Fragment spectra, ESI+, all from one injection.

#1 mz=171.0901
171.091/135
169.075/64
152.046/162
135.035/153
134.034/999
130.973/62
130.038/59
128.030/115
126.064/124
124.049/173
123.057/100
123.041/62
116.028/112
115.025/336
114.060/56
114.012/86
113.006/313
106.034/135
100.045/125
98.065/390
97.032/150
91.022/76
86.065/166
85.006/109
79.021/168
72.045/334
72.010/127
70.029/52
Fragments with one fitting formula: 70.029 C3H4NO+. Formula: undetermined. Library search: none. RT = 57 s

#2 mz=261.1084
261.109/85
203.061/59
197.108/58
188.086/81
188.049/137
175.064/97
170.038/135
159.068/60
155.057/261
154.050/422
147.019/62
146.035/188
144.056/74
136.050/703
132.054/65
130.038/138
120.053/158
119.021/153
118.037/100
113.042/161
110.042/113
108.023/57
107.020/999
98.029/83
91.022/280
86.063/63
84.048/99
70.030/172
Fragments with one fitting formula: 154.050 C7H8NO3+, 144.056 C8H6N3+. Formula: undetermined. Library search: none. RT = 65 s

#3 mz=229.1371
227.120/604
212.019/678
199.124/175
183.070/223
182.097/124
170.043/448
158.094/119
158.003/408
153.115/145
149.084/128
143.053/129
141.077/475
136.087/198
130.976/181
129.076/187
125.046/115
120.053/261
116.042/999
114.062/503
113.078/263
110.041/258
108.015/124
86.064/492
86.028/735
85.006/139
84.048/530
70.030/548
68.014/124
Formula: undetermined. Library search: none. RT = 66 s

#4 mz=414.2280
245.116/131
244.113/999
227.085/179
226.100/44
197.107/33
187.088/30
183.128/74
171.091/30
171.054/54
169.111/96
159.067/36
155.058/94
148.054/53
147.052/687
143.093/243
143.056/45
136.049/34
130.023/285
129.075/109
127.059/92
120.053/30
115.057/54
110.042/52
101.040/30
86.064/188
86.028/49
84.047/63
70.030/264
Likely magnesium adduct ion: MgC18H36N3O4S+. RT = 59 s

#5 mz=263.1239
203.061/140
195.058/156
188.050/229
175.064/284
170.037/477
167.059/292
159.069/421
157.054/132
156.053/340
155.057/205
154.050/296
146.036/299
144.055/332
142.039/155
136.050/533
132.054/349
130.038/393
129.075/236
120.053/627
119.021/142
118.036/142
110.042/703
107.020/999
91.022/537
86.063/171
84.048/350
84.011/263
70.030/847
Fragments with one fitting formula: 144.055 C8H6N3+. Formula: undetermined. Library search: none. RT = 59 s

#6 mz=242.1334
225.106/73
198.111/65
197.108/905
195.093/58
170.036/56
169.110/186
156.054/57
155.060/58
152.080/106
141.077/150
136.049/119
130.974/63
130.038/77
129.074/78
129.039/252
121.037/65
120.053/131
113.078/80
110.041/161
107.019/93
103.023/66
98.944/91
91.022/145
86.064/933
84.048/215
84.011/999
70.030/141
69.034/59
Formula: undetermined. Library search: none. RT = 67 s

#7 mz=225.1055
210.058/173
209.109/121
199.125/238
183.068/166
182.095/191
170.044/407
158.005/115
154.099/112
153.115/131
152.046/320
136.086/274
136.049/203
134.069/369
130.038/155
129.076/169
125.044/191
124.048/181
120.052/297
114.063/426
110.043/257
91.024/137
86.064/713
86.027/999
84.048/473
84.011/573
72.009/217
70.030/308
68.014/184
Formula: undetermined. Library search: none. RT = 72 s

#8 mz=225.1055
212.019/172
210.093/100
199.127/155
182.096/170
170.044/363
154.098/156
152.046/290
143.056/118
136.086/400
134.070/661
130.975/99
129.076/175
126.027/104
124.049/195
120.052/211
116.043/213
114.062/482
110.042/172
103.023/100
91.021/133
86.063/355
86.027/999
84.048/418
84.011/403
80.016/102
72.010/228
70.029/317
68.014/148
Formula: undetermined. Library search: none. RT = 68 s

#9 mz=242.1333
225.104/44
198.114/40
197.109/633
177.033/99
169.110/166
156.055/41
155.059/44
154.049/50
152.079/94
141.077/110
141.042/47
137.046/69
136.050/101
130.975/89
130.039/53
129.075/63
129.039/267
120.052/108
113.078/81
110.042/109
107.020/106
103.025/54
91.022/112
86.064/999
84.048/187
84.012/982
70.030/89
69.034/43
Formula: undetermined. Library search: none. RT = 70 s

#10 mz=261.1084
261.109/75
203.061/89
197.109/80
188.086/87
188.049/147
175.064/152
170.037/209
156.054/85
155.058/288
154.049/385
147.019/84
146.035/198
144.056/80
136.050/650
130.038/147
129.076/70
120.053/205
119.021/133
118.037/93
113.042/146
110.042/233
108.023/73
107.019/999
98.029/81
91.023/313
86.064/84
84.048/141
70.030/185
Fragments with one fitting formula: 154.049 C7H8NO3+, 144.056 C8H6N3+. Formula: undetermined. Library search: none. RT = 64 s

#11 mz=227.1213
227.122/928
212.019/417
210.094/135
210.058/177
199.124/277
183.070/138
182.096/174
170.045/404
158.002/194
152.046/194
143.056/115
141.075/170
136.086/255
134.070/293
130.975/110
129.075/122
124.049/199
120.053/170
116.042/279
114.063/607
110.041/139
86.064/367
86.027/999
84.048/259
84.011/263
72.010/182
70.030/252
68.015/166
Possibly a dimer of the ion at 114.063. Mass differences fit NH3 to 210.094. Formula: undetermined. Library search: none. RT = 69 s

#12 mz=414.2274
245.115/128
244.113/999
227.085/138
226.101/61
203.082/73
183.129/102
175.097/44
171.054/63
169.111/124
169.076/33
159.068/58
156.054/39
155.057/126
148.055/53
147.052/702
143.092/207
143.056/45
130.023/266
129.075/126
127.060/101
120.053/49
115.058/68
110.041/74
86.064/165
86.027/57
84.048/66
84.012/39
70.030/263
Likely magnesium adduct ion: MgC18H36N3O4S+. RT = 56 s

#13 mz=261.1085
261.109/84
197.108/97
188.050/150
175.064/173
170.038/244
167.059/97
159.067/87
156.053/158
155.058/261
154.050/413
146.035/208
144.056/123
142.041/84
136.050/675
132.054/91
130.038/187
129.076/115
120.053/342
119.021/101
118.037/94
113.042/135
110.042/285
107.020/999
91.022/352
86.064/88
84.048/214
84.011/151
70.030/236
Fragments with one fitting formula: 154.050 C7H8NO3+, 144.056 C8H6N3+. Formula: undetermined. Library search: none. RT = 62 s

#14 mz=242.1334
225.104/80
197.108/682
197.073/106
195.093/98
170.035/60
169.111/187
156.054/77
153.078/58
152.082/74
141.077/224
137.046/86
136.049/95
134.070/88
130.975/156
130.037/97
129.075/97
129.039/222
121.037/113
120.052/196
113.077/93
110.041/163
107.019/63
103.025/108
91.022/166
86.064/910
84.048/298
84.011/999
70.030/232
Fragments with one fitting formula: 152.082 C7H10N3O+. Formula: undetermined. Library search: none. RT = 62 s

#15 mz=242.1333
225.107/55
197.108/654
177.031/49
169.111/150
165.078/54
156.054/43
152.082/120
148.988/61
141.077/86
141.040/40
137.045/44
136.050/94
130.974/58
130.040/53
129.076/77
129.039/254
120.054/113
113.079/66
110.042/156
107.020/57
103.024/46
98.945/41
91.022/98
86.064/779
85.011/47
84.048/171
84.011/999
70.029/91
Fragments with one fitting formula: 152.082 C7H10N3O+, 70.029 C3H4NO+. Formula: undetermined. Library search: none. RT = 69 s

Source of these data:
Sample origin: Propionibacterium sp.
Mass spectrometer: impact HD
Study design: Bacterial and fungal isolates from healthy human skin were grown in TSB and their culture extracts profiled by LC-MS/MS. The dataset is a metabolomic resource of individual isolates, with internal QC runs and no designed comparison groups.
Run details: setting: human skin isolate; extract: SPE HLB, 100% MeOH elution; material: culture extract of skin isolate; medium: TSB
Project: Human Skin Microbiome Isolates
